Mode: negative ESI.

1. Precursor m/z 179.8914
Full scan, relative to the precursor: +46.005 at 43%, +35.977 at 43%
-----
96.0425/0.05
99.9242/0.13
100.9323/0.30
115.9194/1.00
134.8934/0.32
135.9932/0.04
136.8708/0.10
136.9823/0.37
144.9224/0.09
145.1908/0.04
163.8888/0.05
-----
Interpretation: Likely inorganic or metal-containing ion. (p = 0.80). RT 3.9 min. Energy setting: 21.5.

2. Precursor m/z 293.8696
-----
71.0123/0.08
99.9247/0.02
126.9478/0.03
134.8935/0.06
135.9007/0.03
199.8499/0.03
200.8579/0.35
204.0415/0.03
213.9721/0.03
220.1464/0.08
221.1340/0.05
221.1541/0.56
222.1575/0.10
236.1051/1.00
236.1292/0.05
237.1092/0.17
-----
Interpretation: Likely inorganic or metal-containing ion. (p = 0.80) The spectrum may be mixed. RT 3.9 min. Energy setting: 21.5.

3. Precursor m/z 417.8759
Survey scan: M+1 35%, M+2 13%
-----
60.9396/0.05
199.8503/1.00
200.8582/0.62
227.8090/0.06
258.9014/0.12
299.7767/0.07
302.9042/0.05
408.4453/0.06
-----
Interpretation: Likely inorganic or metal-containing ion. (p = 0.80). RT 3.9 min. Energy setting: 21.5.

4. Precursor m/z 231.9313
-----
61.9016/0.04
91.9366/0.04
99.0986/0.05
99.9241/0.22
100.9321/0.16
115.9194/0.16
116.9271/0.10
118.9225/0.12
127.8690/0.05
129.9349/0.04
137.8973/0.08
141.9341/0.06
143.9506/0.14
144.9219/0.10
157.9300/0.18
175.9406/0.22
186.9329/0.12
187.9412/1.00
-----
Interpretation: Likely inorganic or metal-containing ion. (p = 0.80). RT 3.9 min. Energy setting: 21.5.

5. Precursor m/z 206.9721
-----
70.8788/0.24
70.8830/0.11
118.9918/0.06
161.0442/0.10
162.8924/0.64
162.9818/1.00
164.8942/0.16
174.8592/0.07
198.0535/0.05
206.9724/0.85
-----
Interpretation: Likely inorganic or metal-containing ion. (p = 0.80) The spectrum may be mixed. RT 3.9 min. Energy setting: 21.5.

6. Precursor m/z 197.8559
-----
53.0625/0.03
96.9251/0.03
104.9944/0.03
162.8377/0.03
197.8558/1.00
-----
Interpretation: Likely inorganic or metal-containing ion. A better scan would help confirm this. (p = 0.78). RT 3.9 min. Energy setting: 21.5.

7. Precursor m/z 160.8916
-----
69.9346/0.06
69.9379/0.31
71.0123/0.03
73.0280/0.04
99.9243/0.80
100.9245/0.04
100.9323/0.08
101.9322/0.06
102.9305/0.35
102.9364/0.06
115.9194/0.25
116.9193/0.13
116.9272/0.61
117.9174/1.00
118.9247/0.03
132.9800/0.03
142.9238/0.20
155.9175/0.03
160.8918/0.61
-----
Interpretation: Likely inorganic or metal-containing ion. (p = 0.80) The spectrum may be mixed. RT 3.8 min. Energy setting: 21.5.

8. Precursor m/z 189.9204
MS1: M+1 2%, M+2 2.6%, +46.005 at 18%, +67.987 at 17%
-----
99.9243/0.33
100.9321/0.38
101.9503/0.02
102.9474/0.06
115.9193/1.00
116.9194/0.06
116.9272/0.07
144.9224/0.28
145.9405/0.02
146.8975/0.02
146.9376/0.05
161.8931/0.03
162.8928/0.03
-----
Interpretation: Likely inorganic or metal-containing ion. (p = 0.80). RT 3.9 min. Energy setting: 21.5.

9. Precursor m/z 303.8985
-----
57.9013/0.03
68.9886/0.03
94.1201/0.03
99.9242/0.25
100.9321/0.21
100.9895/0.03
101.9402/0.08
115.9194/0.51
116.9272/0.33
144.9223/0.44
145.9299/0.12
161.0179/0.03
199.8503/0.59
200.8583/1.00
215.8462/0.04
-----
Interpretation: Likely inorganic or metal-containing ion. (p = 0.80). RT 4.0 min. Energy setting: 21.5.

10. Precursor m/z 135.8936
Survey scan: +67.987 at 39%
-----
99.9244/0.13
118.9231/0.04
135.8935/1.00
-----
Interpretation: Likely inorganic or metal-containing ion. A better scan would help confirm this. (p = 0.78). RT 3.9 min. Energy setting: 21.5.

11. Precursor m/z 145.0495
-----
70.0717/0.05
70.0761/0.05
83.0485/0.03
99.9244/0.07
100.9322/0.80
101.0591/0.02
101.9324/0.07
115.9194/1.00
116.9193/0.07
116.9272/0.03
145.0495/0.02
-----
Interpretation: Likely inorganic or metal-containing ion. (p = 0.80) The spectrum may be mixed. RT 3.9 min. Energy setting: 21.5.

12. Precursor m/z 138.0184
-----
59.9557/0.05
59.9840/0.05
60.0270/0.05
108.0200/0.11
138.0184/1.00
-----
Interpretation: Likely inorganic or metal-containing ion. A better scan would help confirm this. (p = 0.78). RT 3.9 min. Energy setting: 21.5.

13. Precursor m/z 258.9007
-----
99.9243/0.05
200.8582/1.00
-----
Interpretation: Likely inorganic or metal-containing ion. A better scan would help confirm this. (p = 0.78). RT 3.9 min. Energy setting: 21.5.

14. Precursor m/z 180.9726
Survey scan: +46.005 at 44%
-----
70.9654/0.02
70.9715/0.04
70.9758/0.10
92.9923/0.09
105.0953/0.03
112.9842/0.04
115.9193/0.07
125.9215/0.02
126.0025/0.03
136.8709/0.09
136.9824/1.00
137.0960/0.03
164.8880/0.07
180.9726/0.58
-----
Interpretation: Likely inorganic or metal-containing ion. (p = 0.80). RT 3.9 min. Energy setting: 21.5.

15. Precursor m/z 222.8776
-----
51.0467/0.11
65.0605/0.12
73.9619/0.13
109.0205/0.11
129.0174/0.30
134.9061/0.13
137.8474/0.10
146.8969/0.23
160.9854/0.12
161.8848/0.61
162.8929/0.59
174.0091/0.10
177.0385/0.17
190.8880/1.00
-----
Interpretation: Likely inorganic or metal-containing ion. (p = 0.80). RT 3.9 min. Energy setting: 21.5.

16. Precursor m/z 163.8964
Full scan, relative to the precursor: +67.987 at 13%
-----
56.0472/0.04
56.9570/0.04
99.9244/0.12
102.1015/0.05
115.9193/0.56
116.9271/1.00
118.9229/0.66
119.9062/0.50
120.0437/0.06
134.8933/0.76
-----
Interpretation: Likely inorganic or metal-containing ion. (p = 0.80). RT 3.9 min. Energy setting: 21.5.

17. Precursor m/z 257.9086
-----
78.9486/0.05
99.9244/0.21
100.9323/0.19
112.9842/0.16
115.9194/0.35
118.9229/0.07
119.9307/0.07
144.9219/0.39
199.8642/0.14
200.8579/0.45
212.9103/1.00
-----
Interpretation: Likely inorganic or metal-containing ion. (p = 0.80). RT 3.9 min. Energy setting: 21.5.

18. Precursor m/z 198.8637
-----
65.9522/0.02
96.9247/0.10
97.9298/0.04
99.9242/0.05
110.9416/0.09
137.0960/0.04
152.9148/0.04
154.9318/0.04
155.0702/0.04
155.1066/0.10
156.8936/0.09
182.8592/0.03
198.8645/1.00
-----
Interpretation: Likely inorganic or metal-containing ion. (p = 0.80) The spectrum may be mixed. RT 4.0 min. Energy setting: 21.5.

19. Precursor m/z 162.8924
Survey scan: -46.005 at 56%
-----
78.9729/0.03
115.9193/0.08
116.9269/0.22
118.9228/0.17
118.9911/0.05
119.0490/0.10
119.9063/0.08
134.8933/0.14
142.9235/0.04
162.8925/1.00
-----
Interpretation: Likely inorganic or metal-containing ion. (p = 0.80). RT 3.9 min. Energy setting: 21.5.

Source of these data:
Organism: Solanum lycopersicum
Instrument: Thermo Q Exactive Plus Orbitrap
Material: roots
Extract: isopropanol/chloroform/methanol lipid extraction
Method: C30 reversed phase, negative mode
Strain: Moneymaker
Treatment: hypoxia (48 h waterlogging)
Sample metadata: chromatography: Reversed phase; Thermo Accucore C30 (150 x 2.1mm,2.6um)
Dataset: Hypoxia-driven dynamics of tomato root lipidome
